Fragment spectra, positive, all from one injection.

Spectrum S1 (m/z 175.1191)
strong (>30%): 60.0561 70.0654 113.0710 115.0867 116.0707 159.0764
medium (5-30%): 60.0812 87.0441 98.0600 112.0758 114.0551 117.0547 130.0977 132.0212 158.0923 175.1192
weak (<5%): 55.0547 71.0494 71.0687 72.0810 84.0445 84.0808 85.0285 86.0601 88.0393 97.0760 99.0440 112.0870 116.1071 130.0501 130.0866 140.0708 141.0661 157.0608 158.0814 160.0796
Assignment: Likely Arginine, NC(N)=NCCCC(N)C(=O)O (C6H14N4O2, [M+H]+). Likely class: Carboxylic acids and derivatives. Estimated probability 0.89. Retention 0.2 min.
Peak assignments: 175.1192 C6H15N4O2+ precursor; 158.0923 C6H12N3O2+ loss of NH3; 130.0977 C5H12N3O+ loss of CH3NO; 116.0707 C5H10NO2+ from *CCCC(N)C(=O)O; 115.0867 C5H11N2O+ loss of CH4N2O; 114.0551 C5H8NO2+ loss of CH7N3; 113.0710 C5H9N2O+ loss of CH6N2O; 98.0600 C5H8NO+ loss of CH7N3O; 87.0441 C4H7O2+ loss of C2H8N4; 84.0808 C5H10N+ loss of CH5N3O2; 71.0494 C4H7O+; 70.0654 C4H8N+; 60.0812 C3H10N+
Possible structures for C6H14N4O2 [M+H]+ (probability): Arginine, NC(N)=NCCCC(N)C(=O)O, p=0.89; none of these, p=0.11

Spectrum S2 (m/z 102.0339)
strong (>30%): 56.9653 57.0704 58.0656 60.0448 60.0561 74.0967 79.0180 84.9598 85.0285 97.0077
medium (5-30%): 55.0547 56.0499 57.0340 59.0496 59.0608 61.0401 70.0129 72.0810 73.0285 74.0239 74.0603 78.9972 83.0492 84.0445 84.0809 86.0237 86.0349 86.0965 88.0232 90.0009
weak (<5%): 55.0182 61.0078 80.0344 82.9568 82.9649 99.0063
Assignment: Unknown. Retention 0.1 min.

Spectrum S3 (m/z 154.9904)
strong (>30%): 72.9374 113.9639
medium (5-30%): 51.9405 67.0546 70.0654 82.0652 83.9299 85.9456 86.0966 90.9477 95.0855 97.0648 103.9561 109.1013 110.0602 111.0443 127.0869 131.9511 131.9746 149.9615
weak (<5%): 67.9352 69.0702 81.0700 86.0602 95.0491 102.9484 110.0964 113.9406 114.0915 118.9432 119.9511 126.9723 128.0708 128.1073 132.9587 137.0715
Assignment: Reads as inorganic or metal-containing ion. Estimated probability 0.80. Retention 0.1 min.

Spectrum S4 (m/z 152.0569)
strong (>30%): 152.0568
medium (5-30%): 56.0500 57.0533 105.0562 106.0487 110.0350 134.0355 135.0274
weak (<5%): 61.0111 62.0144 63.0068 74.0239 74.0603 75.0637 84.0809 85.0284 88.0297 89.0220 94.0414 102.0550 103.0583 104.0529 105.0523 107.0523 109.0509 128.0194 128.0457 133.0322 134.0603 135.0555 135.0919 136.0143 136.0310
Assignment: Composition C5H6N5O+; not identified further. Retention 0.3 min.

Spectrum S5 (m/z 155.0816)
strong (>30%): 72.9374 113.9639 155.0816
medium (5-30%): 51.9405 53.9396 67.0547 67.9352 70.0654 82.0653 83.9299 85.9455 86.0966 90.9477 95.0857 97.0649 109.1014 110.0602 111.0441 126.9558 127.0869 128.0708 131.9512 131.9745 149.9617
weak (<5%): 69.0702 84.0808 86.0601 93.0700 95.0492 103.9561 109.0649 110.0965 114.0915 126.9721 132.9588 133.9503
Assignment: Ion C7H11N2O2+, likely [M+H]+ of C7H10N2O2; structure open. Much of the strong signal is not assigned to this ion. Retention 0.2 min.

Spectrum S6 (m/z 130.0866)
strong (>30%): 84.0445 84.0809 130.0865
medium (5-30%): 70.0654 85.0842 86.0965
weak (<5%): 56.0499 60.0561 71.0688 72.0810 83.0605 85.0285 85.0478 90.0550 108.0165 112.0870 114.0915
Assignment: [M+H]+ of C6H11NO2; best candidate, uncertain: Pipecolic acid, O=C(O)C1CCCCN1. Likely class: Carboxylic acids and derivatives. Estimated probability 0.68. Retention 0.3 min.
Peak assignments: 130.0865 C6H12NO2+ precursor; 86.0965 C5H12N+ loss of CO2; 84.0809 C5H10N+ loss of CH2O2; 84.0445 C4H6NO+ loss of C2H6O; 70.0654 C4H8N+ loss of C2H4O2
Possible structures for C6H11NO2 [M+H]+ (probability): Pipecolic acid, O=C(O)C1CCCCN1, p=0.68; none of these, p=0.32

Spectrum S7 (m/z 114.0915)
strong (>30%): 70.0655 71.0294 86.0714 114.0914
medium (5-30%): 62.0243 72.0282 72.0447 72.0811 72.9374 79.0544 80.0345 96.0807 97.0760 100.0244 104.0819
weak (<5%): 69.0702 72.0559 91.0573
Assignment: Ion C6H12NO+, likely [M+H]+ of C6H11NO; structure open. Retention 0.2 min.

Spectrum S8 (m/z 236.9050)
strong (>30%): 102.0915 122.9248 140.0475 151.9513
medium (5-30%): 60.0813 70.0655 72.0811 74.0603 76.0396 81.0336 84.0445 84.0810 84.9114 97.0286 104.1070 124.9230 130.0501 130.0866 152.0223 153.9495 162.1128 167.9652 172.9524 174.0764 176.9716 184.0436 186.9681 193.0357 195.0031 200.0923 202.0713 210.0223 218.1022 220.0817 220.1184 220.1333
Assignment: Unknown. Retention 0.2 min.

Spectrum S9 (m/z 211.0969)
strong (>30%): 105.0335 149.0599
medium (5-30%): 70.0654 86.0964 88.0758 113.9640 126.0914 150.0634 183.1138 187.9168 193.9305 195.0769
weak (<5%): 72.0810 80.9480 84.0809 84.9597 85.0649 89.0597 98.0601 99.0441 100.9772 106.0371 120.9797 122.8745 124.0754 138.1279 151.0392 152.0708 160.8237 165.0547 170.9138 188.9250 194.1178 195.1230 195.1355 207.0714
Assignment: Small ions: 88.0758 C4H10NO+, 70.0654 C4H8N+. Retention 0.2 min.

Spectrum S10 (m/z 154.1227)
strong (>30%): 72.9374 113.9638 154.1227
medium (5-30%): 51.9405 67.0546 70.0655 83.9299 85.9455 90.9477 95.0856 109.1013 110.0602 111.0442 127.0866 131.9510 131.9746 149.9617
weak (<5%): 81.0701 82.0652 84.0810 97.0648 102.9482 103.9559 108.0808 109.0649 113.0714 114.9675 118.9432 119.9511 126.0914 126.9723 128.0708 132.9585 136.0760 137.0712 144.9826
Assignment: Reads as inorganic or metal-containing ion. Estimated probability 0.80. Retention 0.2 min.

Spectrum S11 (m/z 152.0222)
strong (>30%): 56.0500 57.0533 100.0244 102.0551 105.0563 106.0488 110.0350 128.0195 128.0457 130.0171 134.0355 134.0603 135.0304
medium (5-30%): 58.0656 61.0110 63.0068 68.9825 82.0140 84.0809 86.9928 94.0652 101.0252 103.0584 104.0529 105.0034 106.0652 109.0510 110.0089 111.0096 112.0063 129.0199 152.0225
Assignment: Unassigned. Retention 0.3 min.

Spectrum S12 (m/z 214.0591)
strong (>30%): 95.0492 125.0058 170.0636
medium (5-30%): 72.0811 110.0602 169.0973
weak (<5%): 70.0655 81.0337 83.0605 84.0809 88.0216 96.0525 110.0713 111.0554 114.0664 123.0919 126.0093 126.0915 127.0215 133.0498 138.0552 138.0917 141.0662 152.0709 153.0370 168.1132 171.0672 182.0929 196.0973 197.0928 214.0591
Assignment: Tentative composition C6H13KN3O3+. This scan alone may not settle the call. Much of the strong signal is not assigned to this ion. Retention 0.3 min.

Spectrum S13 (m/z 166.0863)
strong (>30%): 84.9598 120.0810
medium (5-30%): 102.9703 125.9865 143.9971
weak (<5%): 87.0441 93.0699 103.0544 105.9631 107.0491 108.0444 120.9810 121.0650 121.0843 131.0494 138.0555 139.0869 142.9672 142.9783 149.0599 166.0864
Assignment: Composition C9H12NO2+; not identified further. Much of the strong signal is not assigned to this ion. Retention 0.2 min.

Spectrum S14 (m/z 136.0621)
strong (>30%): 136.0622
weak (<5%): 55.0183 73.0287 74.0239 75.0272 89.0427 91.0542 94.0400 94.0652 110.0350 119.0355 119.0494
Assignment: Composition C5H6N5+; not identified further. Retention 0.3 min.

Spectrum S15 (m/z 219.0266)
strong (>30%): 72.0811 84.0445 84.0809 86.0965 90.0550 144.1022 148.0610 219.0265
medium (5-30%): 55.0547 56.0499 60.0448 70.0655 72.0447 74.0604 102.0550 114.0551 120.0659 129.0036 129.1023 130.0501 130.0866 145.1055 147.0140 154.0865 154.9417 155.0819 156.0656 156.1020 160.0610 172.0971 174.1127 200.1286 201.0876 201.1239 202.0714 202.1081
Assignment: Small ions: 130.0501 C5H8NO3+, 114.0551 C5H8NO2+, 102.0550 C4H8NO2+, 90.0550 C3H8NO2+, 84.0445 C4H6NO+, 74.0604 C3H8NO+, 72.0447 C3H6NO+, 70.0655 C4H8N+, 60.0448 C2H6NO+, 56.0499 C3H6N+. Retention 0.3 min.
